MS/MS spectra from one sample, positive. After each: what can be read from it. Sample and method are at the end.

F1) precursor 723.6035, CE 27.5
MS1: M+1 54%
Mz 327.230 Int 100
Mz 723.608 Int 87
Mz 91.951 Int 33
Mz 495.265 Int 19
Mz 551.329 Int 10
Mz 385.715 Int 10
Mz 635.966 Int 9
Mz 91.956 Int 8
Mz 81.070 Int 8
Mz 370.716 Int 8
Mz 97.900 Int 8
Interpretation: [M+Na]+ of C49H80O2; probably SE 29:1/20:4, CCC=CCC=CCC=CCC=CCCCCCCC(=O)OC1CCC2(C)C(=CCC3C2CCC2(C)C(C(C)CCC(CC)C(C)C)CCC32)C1 or a near isomer. Retention time: 21.5 min.
Annotated peaks: 723.608 C49H80NaO2+ precursor | 327.230 C20H32NaO2+ | 81.070 C6H9+
Chance of each structure for C49H80O2 [M+Na]+: 0.71 SE 29:1/20:4, CCC=CCC=CCC=CCC=CCCCCCCC(=O)OC1CCC2(C)C(=CCC3C2CCC2(C)C(C(C)CCC(CC)C(C)C)CCC32)C1 | 0.29 other

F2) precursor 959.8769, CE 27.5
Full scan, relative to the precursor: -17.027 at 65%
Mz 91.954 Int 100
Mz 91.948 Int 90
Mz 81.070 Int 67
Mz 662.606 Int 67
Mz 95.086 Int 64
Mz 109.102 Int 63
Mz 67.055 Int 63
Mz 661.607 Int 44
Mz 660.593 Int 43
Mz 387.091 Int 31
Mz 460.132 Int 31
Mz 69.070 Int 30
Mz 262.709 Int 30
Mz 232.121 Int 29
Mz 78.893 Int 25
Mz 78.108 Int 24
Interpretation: Ion formula probably C60H115N2O6+. A better scan would help confirm this. Retention time: 21.5 min.
Annotated peaks: 662.606 C42H80NO4+ | 661.607 C38H81N2O6+ | 660.593 C42H78NO4+ | 232.121 C13H16N2O2+• | 109.102 C8H13+ | 95.086 C7H11+ | 81.070 C6H9+ | 69.070 C5H9+ | 67.055 C5H7+

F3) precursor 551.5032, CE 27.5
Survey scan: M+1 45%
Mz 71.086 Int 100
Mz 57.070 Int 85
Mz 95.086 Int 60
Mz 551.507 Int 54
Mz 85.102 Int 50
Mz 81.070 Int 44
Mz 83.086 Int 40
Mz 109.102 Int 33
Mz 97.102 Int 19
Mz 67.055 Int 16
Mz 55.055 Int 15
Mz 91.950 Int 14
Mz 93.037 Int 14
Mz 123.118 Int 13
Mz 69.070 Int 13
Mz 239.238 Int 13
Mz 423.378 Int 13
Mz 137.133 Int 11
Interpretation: Ion formula probably C35H67O4+. Retention time: 21.6 min.
Annotated peaks: 551.507 C35H67O4+ precursor | 239.238 C16H31O+ | 137.133 C10H17+ | 123.118 C9H15+ | 109.102 C8H13+ | 97.102 C7H13+ | 95.086 C7H11+ | 85.102 C6H13+ | 83.086 C6H11+ | 81.070 C6H9+ | 71.086 C5H11+ | 69.070 C5H9+ | 67.055 C5H7+ | 57.070 C4H9+ | 55.055 C4H7+

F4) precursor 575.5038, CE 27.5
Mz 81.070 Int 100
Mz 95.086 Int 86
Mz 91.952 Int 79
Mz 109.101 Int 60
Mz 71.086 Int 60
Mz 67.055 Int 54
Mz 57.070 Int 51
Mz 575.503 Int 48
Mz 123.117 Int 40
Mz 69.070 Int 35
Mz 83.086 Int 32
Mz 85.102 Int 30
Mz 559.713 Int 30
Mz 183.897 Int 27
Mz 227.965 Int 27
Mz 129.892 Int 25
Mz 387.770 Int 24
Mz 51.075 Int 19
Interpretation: Ion formula probably C37H67O4+. The call may need more than this one scan. Retention time: 21.5 min.
Annotated peaks: 575.503 C37H67O4+ precursor | 123.117 C9H15+ | 109.101 C8H13+ | 95.086 C7H11+ | 85.102 C6H13+ | 83.086 C6H11+ | 81.070 C6H9+ | 71.086 C5H11+ | 69.070 C5H9+ | 67.055 C5H7+ | 57.070 C4H9+

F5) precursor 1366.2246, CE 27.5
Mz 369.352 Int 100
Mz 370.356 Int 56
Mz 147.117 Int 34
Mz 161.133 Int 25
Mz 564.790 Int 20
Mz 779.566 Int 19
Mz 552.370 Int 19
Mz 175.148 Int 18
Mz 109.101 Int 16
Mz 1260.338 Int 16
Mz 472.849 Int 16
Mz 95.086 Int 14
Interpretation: Fragments with one fitting formula: 161.133 C12H17+, 147.117 C11H15+, 109.101 C8H13+, 95.086 C7H11+. Retention time: 21.5 min.

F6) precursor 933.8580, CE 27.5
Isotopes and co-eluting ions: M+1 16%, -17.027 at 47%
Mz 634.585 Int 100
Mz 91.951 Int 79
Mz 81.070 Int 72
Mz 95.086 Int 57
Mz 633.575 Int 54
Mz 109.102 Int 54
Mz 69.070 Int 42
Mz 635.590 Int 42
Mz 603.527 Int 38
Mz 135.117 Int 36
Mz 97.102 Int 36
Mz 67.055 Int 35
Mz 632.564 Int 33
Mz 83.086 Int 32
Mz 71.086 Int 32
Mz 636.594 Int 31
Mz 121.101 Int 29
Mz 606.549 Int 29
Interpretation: Composition C58H113N2O6+; not identified further. This ion alone may not settle the call. Retention time: 21.5 min.
Annotated peaks: 636.594 C40H78NO4+ | 633.575 C36H77N2O6+ | 632.564 C40H74NO4+ | 606.549 C38H72NO4+ | 603.527 C38H69NO4+• | 135.117 C10H15+ | 121.101 C9H13+ | 109.102 C8H13+ | 97.102 C7H13+ | 95.086 C7H11+ | 83.086 C6H11+ | 81.070 C6H9+ | 71.086 C5H11+ | 69.070 C5H9+ | 67.055 C5H7+

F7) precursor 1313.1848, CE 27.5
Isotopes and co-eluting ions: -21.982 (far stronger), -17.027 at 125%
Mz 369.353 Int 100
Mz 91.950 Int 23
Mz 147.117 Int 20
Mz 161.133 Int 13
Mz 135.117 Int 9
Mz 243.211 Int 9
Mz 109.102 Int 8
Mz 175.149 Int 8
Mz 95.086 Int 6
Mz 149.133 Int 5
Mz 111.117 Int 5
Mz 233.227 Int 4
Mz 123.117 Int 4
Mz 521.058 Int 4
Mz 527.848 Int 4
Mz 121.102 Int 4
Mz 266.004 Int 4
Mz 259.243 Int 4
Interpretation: Fragments with one fitting formula: 161.133 C12H17+, 149.133 C11H17+, 147.117 C11H15+, 135.117 C10H15+, 109.102 C8H13+, 95.086 C7H11+. Retention time: 21.5 min.

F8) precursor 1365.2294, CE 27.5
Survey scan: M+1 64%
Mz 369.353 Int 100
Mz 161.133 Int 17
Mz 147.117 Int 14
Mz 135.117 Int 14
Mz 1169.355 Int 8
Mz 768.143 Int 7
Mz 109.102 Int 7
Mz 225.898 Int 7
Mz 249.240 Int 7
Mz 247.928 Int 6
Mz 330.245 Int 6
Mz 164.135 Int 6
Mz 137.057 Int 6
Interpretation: Fragments with one fitting formula: 161.133 C12H17+, 147.117 C11H15+, 135.117 C10H15+, 109.102 C8H13+. Retention time: 21.5 min.

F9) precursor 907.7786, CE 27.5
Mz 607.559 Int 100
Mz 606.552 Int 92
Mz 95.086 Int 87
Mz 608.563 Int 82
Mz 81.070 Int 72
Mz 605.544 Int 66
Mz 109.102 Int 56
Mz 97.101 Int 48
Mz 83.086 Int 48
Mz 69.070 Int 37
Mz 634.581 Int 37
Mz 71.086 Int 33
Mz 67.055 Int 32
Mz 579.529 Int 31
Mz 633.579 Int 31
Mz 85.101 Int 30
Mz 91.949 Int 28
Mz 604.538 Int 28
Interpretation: Ion formula probably C57H104NaO6+. A better scan would help confirm this. The spectrum may be mixed. Retention time: 21.4 min.
Annotated peaks: 633.579 C39H78NaO4+ | 109.102 C8H13+ | 97.101 C7H13+ | 95.086 C7H11+ | 85.101 C6H13+ | 83.086 C6H11+ | 81.070 C6H9+ | 71.086 C5H11+ | 69.070 C5H9+ | 67.055 C5H7+

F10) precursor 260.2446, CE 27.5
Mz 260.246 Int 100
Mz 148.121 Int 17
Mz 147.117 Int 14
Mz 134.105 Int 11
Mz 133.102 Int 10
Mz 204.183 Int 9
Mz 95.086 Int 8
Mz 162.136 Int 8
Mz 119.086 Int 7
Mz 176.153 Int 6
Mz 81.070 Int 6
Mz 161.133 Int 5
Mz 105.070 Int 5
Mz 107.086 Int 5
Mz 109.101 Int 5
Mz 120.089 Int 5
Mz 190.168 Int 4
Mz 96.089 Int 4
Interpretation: Ion formula probably C19H31+. What was isolated is the M+1 isotope of that ion. Retention time: 21.5 min.

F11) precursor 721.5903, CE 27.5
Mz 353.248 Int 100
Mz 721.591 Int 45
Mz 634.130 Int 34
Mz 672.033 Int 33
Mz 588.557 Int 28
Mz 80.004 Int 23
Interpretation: Composition C49H78NaO2+; not identified further. This ion alone may not settle the call. Retention time: 21.5 min.

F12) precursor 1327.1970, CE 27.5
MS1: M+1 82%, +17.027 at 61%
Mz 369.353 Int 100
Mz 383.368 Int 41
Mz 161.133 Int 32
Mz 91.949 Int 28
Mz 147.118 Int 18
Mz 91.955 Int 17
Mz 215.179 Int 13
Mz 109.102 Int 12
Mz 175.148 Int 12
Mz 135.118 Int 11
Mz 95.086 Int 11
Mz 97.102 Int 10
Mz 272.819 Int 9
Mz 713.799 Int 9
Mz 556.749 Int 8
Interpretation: Fragments with one fitting formula: 161.133 C12H17+, 147.118 C11H15+, 135.118 C10H15+, 109.102 C8H13+, 97.102 C7H13+, 95.086 C7H11+. Retention time: 21.5 min.

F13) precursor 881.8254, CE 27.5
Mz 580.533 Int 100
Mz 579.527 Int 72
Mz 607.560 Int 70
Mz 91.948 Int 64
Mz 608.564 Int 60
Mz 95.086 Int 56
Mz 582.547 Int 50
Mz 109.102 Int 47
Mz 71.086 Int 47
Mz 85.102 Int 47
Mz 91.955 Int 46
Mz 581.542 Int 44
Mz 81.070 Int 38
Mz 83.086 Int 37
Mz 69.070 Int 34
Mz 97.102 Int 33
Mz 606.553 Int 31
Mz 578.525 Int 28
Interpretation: Ion formula probably C54H109N2O6+. This ion alone may not settle the call. Retention time: 21.5 min.
Annotated peaks: 608.564 C38H74NO4+ | 582.547 C36H72NO4+ | 580.533 C36H70NO4+ | 109.102 C8H13+ | 97.102 C7H13+ | 95.086 C7H11+ | 85.102 C6H13+ | 83.086 C6H11+ | 81.070 C6H9+ | 71.086 C5H11+ | 69.070 C5H9+

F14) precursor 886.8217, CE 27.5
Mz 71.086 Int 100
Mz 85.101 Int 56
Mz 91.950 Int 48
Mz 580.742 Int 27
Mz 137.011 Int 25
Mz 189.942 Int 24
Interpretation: Composition C57H108NO5+; not identified further. A better scan would help confirm this. Retention time: 21.5 min.
Annotated peaks: 85.101 C6H13+ | 71.086 C5H11+

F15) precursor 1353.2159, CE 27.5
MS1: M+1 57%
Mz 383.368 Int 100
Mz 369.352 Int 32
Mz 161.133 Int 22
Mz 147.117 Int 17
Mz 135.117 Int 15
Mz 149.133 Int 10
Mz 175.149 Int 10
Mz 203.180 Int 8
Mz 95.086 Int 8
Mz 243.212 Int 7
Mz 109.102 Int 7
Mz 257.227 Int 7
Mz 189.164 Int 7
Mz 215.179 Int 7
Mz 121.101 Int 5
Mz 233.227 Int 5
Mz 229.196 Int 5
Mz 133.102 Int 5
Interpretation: Fragments with one fitting formula: 161.133 C12H17+, 149.133 C11H17+, 147.117 C11H15+, 135.117 C10H15+, 121.101 C9H13+, 109.102 C8H13+, 95.086 C7H11+. Retention time: 21.4 min.

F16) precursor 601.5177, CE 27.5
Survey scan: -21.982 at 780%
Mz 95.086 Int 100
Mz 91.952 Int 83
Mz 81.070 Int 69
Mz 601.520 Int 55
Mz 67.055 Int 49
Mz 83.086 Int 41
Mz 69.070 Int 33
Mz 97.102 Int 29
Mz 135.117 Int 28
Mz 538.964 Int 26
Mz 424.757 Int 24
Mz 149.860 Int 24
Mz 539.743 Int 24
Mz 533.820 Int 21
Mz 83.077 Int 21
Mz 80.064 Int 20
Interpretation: Fragments with one fitting formula: 135.117 C10H15+, 97.102 C7H13+, 95.086 C7H11+, 83.086 C6H11+, 81.070 C6H9+, 69.070 C5H9+, 67.055 C5H7+. Retention time: 21.5 min.

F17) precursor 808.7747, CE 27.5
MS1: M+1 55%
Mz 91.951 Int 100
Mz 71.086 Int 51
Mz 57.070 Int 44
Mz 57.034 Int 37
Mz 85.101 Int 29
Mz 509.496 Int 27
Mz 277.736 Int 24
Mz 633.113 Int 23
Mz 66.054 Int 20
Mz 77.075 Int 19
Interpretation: Ion formula probably C51H102NO5+. Retention time: 21.4 min.
Annotated peaks: 509.496 C33H65O3+ | 85.101 C6H13+ | 71.086 C5H11+ | 57.070 C4H9+ | 57.034 C3H5O+

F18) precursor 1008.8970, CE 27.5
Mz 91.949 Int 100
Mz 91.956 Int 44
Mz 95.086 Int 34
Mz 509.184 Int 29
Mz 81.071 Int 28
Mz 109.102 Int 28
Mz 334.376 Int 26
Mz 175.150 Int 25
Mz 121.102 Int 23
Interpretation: Ion formula probably C65H118NO6+. Much of the strong signal is not assigned to this ion. Retention time: 21.6 min.

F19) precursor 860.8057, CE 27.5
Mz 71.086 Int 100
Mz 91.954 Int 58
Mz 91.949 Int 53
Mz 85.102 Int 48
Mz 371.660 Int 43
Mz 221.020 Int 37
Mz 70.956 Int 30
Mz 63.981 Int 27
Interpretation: Ion formula probably C55H106NO5+. A better scan would help confirm this. Much of the strong signal is not assigned to this ion. Retention time: 21.5 min.

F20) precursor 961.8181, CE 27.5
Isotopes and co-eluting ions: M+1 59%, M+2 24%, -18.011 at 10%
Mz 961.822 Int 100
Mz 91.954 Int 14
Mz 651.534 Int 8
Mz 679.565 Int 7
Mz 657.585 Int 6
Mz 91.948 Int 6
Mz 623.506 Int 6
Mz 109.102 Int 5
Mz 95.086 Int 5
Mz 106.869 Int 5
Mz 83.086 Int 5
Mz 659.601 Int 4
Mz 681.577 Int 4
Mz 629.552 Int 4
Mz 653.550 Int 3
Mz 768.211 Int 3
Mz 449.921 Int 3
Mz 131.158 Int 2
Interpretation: Ion formula probably C61H110NaO6+. A better scan would help confirm this. Retention time: 21.4 min.
Annotated peaks: 961.822 C61H110NaO6+ precursor | 681.577 C43H78NaO4+ | 109.102 C8H13+ | 95.086 C7H11+ | 83.086 C6H11+

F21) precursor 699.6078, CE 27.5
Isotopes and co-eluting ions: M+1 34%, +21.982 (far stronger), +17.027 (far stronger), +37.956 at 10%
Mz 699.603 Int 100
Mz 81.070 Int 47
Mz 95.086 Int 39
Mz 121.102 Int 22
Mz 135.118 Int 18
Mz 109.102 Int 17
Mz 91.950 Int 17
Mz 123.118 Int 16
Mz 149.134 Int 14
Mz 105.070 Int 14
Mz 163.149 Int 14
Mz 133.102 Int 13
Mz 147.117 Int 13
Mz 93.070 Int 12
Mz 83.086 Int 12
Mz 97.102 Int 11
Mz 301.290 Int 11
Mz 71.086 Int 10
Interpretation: Formula candidates: C49H79O2+, score 0.46. Fragments with one fitting formula: 163.149 C12H19+, 149.134 C11H17+, 147.117 C11H15+, 135.118 C10H15+, 133.102 C10H13+, 123.118 C9H15+, 121.102 C9H13+, 109.102 C8H13+, 105.070 C8H9+, 97.102 C7H13+, 95.086 C7H11+, 93.070 C7H9+, 83.086 C6H11+, 81.070 C6H9+, 71.086 C5H11+. Retention time: 21.4 min.

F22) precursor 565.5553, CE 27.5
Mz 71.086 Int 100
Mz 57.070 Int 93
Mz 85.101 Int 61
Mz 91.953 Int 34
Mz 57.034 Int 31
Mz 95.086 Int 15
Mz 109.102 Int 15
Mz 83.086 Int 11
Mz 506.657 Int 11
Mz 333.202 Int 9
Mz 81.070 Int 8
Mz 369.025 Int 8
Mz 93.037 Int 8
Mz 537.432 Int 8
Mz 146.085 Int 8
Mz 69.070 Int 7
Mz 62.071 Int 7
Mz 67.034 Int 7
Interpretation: Formula candidates: C37H73O3+, score 0.61. The first would be C37H72O3 as [M+H]+. If C37H73O3+: fragment formulas: 109.102 C8H13+, 95.086 C7H11+, 85.101 C6H13+, 83.086 C6H11+, 81.070 C6H9+, 71.086 C5H11+, 69.070 C5H9+, 57.070 C4H9+, 57.034 C3H5O+. Retention time: 21.5 min.

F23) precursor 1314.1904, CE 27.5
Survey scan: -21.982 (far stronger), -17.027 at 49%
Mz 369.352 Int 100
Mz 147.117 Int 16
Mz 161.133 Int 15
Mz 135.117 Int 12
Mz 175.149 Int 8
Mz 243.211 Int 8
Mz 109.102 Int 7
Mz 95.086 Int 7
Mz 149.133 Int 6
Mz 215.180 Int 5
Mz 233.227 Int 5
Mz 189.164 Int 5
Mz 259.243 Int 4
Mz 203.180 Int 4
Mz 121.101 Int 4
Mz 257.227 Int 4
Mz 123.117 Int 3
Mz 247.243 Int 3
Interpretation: Fragments with one fitting formula: 161.133 C12H17+, 149.133 C11H17+, 147.117 C11H15+, 135.117 C10H15+, 109.102 C8H13+, 95.086 C7H11+. Retention time: 21.5 min.

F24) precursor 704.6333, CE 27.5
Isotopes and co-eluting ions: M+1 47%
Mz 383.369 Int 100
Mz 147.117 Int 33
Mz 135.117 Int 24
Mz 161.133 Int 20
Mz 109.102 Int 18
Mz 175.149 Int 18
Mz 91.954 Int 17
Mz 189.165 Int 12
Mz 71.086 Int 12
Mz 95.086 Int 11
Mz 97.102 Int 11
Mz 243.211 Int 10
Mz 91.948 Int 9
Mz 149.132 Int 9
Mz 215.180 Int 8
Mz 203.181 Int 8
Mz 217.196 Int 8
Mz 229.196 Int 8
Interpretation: Likely formula C48H78O2 ([M+NH4]+, ion C48H82NO2+). Retention time: 21.5 min.
Annotated peaks: 383.369 C28H47+ | 243.211 C18H27+ | 229.196 C17H25+ | 217.196 C16H25+ | 215.180 C16H23+ | 203.181 C15H23+ | 189.165 C14H21+ | 175.149 C13H19+ | 161.133 C12H17+ | 149.132 C11H17+ | 147.117 C11H15+ | 135.117 C10H15+ | 109.102 C8H13+ | 97.102 C7H13+ | 95.086 C7H11+ | 71.086 C5H11+
Chance of each structure for C48H78O2 [M+NH4]+: 0.11 CCCCCC=CCC=CCC=CCCCCCCC(=O)OC1CCC2(C)C(=CCC3C2CCC2(C)C(C(C)C=CC(C)C(C)C)CCC32)C1 | 0.04 CCC=CCC=CCC=CCC=CCCCCCC(=O)OC1CCC2(C)C(=CCC3C2CCC2(C)C(C(C)CCC(CC)C(C)C)CCC32)C1 | 0.85 other

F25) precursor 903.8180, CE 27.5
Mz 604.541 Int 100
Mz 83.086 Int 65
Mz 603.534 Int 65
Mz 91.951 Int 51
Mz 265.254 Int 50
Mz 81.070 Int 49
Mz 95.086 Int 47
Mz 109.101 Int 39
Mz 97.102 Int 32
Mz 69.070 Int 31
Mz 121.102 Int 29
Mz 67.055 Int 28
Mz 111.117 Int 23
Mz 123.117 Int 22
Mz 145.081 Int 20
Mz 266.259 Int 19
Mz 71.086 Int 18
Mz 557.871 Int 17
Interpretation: Ion formula probably C57H108NO6+. Retention time: 21.6 min.

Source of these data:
MS platform: Thermo Q Exactive Orbitrap
Run type: pooled QC
Sample: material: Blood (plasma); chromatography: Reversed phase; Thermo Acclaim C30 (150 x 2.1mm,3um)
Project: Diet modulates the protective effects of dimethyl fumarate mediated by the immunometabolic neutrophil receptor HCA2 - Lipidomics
